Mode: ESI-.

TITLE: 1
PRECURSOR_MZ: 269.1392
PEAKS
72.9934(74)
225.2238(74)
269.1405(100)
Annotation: Tentative composition C14H21O5-. This scan alone may not settle the call. The spectrum may be mixed. RT = 3.6 min CE 30.
Peak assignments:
  269.1405 = precursor
  72.9934 = C2HO3-

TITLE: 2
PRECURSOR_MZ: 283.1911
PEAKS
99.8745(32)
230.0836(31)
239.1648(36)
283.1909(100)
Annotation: Ion formula C16H27O4-; adduct and structure open. The spectrum may be mixed. RT = 3.6 min CE 30.

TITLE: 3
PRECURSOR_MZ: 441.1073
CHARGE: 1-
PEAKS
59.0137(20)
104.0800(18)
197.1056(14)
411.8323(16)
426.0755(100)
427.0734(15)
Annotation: Tentative composition C20H18ClN6O4-. This scan alone may not settle the call. Much of the strong signal is not assigned to this ion. RT = 3.6 min CE 30.

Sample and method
Organism or sample type: Caenorhabditis elegans
MS platform: Thermo Orbitrap ID-X Tribrid
Medium: NGM plates with OP50, 51 mM NaCl
Method: negative mode lipidomics, C18
Genotype: osm-8(dr170) mutant
Material: whole worms (day 1 adults)
Time: day 1 adult
Sample metadata: sample source: C.Elegans tissue
Data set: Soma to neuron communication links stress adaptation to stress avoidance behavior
